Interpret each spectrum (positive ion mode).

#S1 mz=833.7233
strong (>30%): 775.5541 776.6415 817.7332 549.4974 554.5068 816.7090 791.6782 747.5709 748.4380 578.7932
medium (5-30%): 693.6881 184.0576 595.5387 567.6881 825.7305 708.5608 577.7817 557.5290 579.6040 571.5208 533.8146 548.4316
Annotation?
Tentative composition C46H98N4O6P+. Another ion of the same compound would help confirm this. Retention time: 4119 s.

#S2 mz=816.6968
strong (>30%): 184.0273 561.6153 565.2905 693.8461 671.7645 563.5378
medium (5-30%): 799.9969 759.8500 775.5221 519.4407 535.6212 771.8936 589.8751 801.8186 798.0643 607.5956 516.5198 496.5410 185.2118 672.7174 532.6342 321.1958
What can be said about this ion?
Tentative composition C46H95N3O6P+. A better scan would help confirm this. Retention time: 4120 s.

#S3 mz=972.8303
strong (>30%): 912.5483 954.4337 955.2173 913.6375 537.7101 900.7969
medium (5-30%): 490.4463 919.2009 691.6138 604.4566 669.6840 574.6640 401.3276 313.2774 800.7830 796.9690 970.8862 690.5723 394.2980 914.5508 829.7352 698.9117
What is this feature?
Tentative composition C57H115NO8P+. A better scan would help confirm this. Retention time: 4128 s.

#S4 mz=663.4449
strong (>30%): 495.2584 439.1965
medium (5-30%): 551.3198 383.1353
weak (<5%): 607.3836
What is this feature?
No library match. Ranked ion formulas (unconfirmed): C38H63O9+ (100% of fragment height). Retention time: 4165 s.

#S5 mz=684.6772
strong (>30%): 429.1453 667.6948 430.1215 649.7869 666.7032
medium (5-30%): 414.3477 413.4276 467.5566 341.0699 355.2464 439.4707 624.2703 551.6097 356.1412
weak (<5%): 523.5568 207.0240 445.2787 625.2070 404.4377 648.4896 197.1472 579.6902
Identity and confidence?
Likely siloxane background ion. A better scan would help confirm this. Estimated probability 0.93. Retention time: 4168 s.

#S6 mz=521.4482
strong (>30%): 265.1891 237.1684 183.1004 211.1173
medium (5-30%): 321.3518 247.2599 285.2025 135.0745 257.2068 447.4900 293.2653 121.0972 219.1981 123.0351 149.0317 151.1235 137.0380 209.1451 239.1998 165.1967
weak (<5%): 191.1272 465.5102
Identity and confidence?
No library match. No formula scored well. Small ions: 151.1235 C9H15N2+, 121.0972 C4H13N2O2+. Retention time: 4172 s.

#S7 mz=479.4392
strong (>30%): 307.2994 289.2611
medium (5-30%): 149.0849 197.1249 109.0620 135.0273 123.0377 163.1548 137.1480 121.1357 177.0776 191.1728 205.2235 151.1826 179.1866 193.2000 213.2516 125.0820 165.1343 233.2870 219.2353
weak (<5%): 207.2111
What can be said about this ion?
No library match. No formula scored well. Small ions: 163.1548 C6H19N4O+, 125.0820 C5H9N4+. Retention time: 4202 s.

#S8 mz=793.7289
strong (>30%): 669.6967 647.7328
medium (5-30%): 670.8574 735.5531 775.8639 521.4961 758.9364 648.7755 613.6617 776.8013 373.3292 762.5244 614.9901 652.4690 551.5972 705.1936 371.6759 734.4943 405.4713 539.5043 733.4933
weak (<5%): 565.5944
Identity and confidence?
Tentative composition C50H97O6+. Retention time: 4206 s.

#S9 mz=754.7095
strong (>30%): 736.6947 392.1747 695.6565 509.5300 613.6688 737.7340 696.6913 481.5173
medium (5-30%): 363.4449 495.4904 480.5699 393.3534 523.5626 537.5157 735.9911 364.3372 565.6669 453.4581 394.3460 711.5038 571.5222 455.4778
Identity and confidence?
A weak lead: Cer 50:5;O2, C50H91NO3, [M+H]+. Retention time: 4207 s.

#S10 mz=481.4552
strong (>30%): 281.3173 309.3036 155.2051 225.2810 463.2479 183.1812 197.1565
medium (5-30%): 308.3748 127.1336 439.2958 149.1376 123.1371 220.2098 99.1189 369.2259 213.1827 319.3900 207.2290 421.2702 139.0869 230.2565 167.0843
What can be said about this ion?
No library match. No formula scored well. Small ions: 139.0869 C7H11N2O+. Retention time: 4212 s.

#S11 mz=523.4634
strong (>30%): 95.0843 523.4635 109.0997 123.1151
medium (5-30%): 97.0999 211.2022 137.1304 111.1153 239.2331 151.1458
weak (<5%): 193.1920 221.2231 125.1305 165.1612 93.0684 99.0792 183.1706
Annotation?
Tentative composition C33H61O4+. The selected precursor is its M+2 isotope peak. Retention time: 4230 s.

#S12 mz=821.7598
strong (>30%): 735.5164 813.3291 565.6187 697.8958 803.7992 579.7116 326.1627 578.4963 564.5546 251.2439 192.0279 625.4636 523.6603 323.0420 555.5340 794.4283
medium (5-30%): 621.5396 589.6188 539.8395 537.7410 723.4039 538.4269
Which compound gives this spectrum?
Tentative composition C52H101O6+. A better scan would help confirm this. Some main peaks are unassigned, so the spectrum may be mixed. Retention time: 4254 s.

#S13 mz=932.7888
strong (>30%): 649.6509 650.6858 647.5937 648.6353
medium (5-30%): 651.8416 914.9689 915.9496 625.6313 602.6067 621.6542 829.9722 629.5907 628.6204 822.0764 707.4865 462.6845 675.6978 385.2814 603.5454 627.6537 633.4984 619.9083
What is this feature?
Tentative composition C55H107NNaO8+. Another ion of the same compound would help confirm this. Retention time: 4266 s.

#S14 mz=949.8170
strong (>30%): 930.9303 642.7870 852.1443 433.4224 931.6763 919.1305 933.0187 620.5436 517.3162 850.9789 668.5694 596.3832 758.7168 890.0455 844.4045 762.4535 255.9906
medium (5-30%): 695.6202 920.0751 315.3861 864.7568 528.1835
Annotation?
Tentative composition C62H109O6+. A better scan would help confirm this. Retention time: 4278 s.

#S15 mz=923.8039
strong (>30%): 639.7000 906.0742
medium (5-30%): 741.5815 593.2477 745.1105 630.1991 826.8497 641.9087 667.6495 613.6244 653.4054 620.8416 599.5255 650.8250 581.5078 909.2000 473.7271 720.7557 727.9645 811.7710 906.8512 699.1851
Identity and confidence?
Tentative composition C60H107O6+. A better scan would help confirm this. Retention time: 4281 s.

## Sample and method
Sample origin: Homo sapiens
MS platform: LTQ Orbitrap Velos
Preparation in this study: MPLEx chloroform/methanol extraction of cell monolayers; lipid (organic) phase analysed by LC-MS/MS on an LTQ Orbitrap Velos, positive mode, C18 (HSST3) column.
Treatment: mock infection
Time: 12 h
Strain: Calu-3
Extract: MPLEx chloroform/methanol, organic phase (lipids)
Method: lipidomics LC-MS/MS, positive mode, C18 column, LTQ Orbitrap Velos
Material: cultured lung cells, lipid extract
Title: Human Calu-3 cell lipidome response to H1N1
